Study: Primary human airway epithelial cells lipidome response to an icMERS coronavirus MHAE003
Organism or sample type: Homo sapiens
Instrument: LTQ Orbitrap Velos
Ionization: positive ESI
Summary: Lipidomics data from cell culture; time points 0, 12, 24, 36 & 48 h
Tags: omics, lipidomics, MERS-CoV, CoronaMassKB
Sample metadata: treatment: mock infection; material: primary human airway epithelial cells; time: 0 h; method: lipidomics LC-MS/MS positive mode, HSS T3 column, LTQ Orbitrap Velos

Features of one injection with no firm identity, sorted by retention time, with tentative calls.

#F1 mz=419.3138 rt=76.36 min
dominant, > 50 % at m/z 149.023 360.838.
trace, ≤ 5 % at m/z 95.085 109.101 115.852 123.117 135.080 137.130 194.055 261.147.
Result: Likely formula C26H42O4 ([M+H]+, ion C26H43O4+). Much of the strong signal is not assigned to this ion.

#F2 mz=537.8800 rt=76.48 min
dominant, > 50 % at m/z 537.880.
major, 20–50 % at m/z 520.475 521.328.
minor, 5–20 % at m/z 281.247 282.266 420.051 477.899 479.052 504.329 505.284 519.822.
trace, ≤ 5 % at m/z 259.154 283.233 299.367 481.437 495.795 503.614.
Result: Likely inorganic or metal-containing ion. This scan alone may not settle the call.

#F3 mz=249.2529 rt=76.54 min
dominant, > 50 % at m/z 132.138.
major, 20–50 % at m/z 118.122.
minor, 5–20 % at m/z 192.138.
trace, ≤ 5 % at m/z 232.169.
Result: Fragments with one fitting formula: 132.138 C7H18NO+, 118.122 C6H16NO+.

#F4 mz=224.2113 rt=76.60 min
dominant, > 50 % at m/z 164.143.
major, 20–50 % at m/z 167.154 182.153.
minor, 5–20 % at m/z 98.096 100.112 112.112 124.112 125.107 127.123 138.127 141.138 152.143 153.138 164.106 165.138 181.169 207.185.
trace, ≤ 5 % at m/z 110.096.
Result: Likely formula C13H25N3 ([M+H]+, ion C13H26N3+).
Annotated peaks: m/z 98.096 C6H12N+ | m/z 100.112 C6H14N+ | m/z 110.096 C7H12N+ | m/z 112.112 C7H14N+ | m/z 124.112 C8H14N+ | m/z 125.107 C7H13N2+ loss of C6H13N | m/z 127.123 C7H15N2+ loss of C6H11N | m/z 138.127 C9H16N+ loss of C4H10N2 | m/z 141.138 C8H17N2+ loss of C5H9N | m/z 152.143 C10H18N+ loss of C3H8N2 | m/z 153.138 C9H17N2+ loss of C4H9N | m/z 164.143 C11H18N+ loss of C2H8N2 | m/z 165.138 C10H17N2+ loss of C3H9N | m/z 167.154 C10H19N2+ loss of C3H7N | m/z 181.169 C11H21N2+ loss of C2H5N | m/z 207.185 C13H23N2+ loss of NH3
Chance of each structure for C13H25N3 [M+H]+: CC(C)C1N2CC3(C)CN1CC(C)(C2)C3N, p=11% | other, p=89%

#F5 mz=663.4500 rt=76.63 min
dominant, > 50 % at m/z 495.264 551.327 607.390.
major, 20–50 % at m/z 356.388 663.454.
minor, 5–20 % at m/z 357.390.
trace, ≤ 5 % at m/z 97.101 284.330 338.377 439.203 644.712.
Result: Tentatively Tris(2,4-di-tert-butylphenyl)phosphate, CC(C)(C)c1ccc(OP(=O)(Oc2ccc(C(C)(C)C)cc2C(C)(C)C)Oc2ccc(C(C)(C)C)cc2C(C)(C)C)c(C(C)(C)C)c1 (C42H63O4P, [M+H]+).
Annotated peaks: m/z 439.203 C26H32O4P+ | m/z 495.264 C30H40O4P+ | m/z 551.327 C34H48O4P+ | m/z 607.390 C38H56O4P+ loss of C4H8 | m/z 663.454 C42H64O4P+ (precursor)
Chance of each structure for C42H63O4P [M+H]+: Tris(2,4-di-tert-butylphenyl)phosphate, CC(C)(C)c1ccc(OP(=O)(Oc2ccc(C(C)(C)C)cc2C(C)(C)C)Oc2ccc(C(C)(C)C)cc2C(C)(C)C)c(C(C)(C)C)c1, p=65% | other, p=35%

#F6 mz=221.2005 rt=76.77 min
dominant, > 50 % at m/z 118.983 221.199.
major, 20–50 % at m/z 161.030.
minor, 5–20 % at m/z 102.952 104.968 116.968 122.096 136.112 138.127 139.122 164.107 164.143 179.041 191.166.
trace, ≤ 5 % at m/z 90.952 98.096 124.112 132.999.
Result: Fragments with one fitting formula: 164.143 C11H18N+, 139.122 C8H15N2+, 138.127 C9H16N+, 136.112 C9H14N+, 122.096 C8H12N+.

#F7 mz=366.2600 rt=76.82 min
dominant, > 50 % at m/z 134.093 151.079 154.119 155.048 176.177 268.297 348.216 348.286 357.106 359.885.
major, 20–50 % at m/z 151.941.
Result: Tentative composition C21H36NO4+. This scan alone may not settle the call.

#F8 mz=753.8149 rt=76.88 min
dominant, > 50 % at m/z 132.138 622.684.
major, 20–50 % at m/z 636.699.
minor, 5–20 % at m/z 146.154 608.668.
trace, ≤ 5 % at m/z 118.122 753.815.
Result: Fragments with one fitting formula: 146.154 C8H20NO+, 132.138 C7H18NO+.

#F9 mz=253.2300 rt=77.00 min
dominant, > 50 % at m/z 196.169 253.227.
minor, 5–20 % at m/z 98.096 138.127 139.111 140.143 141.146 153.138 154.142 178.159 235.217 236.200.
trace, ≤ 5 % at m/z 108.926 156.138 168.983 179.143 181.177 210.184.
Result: Unknown.

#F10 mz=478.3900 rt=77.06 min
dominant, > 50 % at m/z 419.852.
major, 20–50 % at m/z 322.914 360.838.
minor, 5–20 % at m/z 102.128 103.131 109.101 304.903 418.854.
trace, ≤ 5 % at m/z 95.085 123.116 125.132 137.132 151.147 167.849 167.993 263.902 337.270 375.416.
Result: Fragments with one fitting formula: 109.101 C8H13+, 102.128 C6H16N+.

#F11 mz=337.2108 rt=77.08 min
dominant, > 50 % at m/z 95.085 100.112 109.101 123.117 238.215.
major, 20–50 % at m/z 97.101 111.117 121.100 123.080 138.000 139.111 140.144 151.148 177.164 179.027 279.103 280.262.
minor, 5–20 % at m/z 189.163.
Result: Tentative composition C18H29N2O4+. This scan alone may not settle the call.
Annotated peaks: m/z 95.085 C7H11+ | m/z 97.101 C7H13+ | m/z 100.112 C6H14N+ | m/z 109.101 C8H13+ | m/z 111.117 C8H15+ | m/z 121.100 C9H13+ | m/z 123.080 C8H11O+ | m/z 123.117 C9H15+ | m/z 139.111 C9H15O+ | m/z 140.144 C9H18N+ | m/z 151.148 C11H19+ | m/z 177.164 C13H21+ | m/z 189.163 C14H21+ | m/z 238.215 C15H28NO+ loss of C3HNO3

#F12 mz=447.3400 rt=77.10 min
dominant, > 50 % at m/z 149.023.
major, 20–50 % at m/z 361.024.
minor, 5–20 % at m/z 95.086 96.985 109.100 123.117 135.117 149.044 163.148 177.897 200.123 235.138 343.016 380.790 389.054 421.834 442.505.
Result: Fragments with one fitting formula: 163.148 C12H19+, 135.117 C10H15+, 123.117 C9H15+, 109.100 C8H13+, 95.086 C7H11+.

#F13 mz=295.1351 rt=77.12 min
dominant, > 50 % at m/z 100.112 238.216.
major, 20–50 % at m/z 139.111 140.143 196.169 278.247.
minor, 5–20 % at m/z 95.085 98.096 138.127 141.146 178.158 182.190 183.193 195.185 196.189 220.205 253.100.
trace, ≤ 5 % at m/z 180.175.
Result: Fragments with one fitting formula: 95.085 C7H11+.

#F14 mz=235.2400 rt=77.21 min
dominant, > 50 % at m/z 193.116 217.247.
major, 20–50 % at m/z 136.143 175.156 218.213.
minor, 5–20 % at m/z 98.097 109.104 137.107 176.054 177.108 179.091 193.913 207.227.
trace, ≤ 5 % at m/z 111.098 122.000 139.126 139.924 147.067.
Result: Losses from the precursor: NH3 to 218.213.

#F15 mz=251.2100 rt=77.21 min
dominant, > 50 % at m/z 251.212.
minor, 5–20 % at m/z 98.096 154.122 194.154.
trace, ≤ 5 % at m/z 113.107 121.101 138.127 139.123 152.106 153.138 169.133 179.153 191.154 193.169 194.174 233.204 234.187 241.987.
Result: Ranked ion formulas (unconfirmed): C15H27N2O+ (score 0.84, explains 79%). If right, neutral C15H26N2O, [M+H]+. If C15H27N2O+: fragments: 194.154 C12H20NO+, 193.169 C12H21N2+, 191.154 C12H19N2+, 179.153 C11H19N2+, 169.133 C9H17N2O+, 154.122 C9H16NO+, 153.138 C9H17N2+, 152.106 C9H14NO+, 139.123 C8H15N2+, 138.127 C9H16N+, 121.101 C9H13+, 113.107 C6H13N2+, 98.096 C6H12N+.

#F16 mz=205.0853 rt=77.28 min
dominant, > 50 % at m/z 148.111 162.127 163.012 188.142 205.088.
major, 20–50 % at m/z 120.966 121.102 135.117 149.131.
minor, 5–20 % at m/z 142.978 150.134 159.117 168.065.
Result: Tentative composition C12H13O3+. This scan alone may not settle the call.

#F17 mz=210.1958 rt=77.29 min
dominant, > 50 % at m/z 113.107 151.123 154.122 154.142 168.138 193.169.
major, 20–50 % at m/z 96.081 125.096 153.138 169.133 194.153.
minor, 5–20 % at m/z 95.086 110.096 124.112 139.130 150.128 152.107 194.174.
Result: Likely formula C12H23N3 ([M+H]+, ion C12H24N3+). This scan alone may not settle the call.
Annotated peaks: m/z 95.086 C7H11+ | m/z 96.081 C6H10N+ | m/z 110.096 C7H12N+ | m/z 113.107 C6H13N2+ loss of C6H11N | m/z 124.112 C8H14N+ loss of C4H10N2 | m/z 150.128 C10H16N+ loss of C2H8N2 | m/z 151.123 C9H15N2+ loss of C3H9N | m/z 153.138 C9H17N2+ loss of C3H7N | m/z 193.169 C12H21N2+ loss of NH3

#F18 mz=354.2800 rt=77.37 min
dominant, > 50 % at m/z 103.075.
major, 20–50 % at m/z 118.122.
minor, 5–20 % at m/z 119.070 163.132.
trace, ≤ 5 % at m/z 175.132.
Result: Fragments with one fitting formula: 163.132 C8H19O3+, 119.070 C5H11O3+, 118.122 C6H16NO+.

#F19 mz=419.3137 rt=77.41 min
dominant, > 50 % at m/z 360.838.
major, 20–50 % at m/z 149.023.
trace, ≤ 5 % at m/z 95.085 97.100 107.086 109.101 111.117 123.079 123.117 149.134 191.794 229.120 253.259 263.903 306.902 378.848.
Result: Likely formula C26H42O4 ([M+H]+, ion C26H43O4+). Much of the strong signal is not assigned to this ion.

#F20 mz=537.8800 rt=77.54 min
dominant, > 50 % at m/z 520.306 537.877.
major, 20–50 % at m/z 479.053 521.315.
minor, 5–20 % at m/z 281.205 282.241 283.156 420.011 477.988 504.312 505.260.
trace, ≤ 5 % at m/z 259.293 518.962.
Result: Likely inorganic or metal-containing ion. This scan alone may not settle the call.

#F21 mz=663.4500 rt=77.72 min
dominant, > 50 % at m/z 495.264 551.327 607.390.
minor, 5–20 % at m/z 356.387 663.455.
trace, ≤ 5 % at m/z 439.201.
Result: Likely Tris(2,4-di-tert-butylphenyl)phosphate, CC(C)(C)c1ccc(OP(=O)(Oc2ccc(C(C)(C)C)cc2C(C)(C)C)Oc2ccc(C(C)(C)C)cc2C(C)(C)C)c(C(C)(C)C)c1 (C42H63O4P, [M+H]+). Class: Organic phosphoric acids and derivatives.
Annotated peaks: m/z 439.201 C26H32O4P+ | m/z 495.264 C30H40O4P+ | m/z 551.327 C34H48O4P+ | m/z 607.390 C38H56O4P+ loss of C4H8 | m/z 663.455 C42H64O4P+ (precursor)
Chance of each structure for C42H63O4P [M+H]+: Tris(2,4-di-tert-butylphenyl)phosphate, CC(C)(C)c1ccc(OP(=O)(Oc2ccc(C(C)(C)C)cc2C(C)(C)C)Oc2ccc(C(C)(C)C)cc2C(C)(C)C)c(C(C)(C)C)c1, p=79% | tris(3,5-ditert-butylphenyl) phosphate, CC(C)(C)c1cc(OP(=O)(Oc2cc(C(C)(C)C)cc(C(C)(C)C)c2)Oc2cc(C(C)(C)C)cc(C(C)(C)C)c2)cc(C(C)(C)C)c1, p=4% | other, p=17%

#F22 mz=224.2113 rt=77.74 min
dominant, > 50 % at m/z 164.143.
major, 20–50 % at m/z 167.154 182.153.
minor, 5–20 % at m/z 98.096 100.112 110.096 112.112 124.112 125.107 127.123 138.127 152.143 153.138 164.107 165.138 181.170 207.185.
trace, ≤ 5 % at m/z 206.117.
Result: Likely formula C13H25N3 ([M+H]+, ion C13H26N3+).
Annotated peaks: m/z 98.096 C6H12N+ | m/z 100.112 C6H14N+ | m/z 110.096 C7H12N+ | m/z 112.112 C7H14N+ | m/z 124.112 C8H14N+ | m/z 125.107 C7H13N2+ loss of C6H13N | m/z 127.123 C7H15N2+ loss of C6H11N | m/z 138.127 C9H16N+ loss of C4H10N2 | m/z 152.143 C10H18N+ loss of C3H8N2 | m/z 153.138 C9H17N2+ loss of C4H9N | m/z 164.143 C11H18N+ loss of C2H8N2 | m/z 165.138 C10H17N2+ loss of C3H9N | m/z 167.154 C10H19N2+ loss of C3H7N | m/z 181.170 C11H21N2+ loss of C2H5N | m/z 207.185 C13H23N2+ loss of NH3
Chance of each structure for C13H25N3 [M+H]+: CC(C)C1N2CC3(C)CN1CC(C)(C2)C3N, p=11% | other, p=89%

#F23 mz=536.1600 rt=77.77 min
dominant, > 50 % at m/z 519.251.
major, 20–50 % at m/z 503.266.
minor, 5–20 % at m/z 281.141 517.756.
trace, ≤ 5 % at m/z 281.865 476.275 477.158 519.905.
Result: Likely siloxane background ion. This scan alone may not settle the call.

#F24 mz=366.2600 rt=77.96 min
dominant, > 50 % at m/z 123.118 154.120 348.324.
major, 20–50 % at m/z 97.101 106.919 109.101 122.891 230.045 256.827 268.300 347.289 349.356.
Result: Tentative composition C21H36NO4+. This scan alone may not settle the call.

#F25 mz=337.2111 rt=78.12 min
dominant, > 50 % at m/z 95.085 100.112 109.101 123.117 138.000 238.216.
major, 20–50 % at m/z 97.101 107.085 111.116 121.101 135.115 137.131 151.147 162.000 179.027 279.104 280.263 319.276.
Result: Fragments with one fitting formula: 151.147 C11H19+, 123.117 C9H15+, 121.101 C9H13+, 111.116 C8H15+, 109.101 C8H13+, 107.085 C8H11+, 100.112 C6H14N+, 97.101 C7H13+, 95.085 C7H11+.
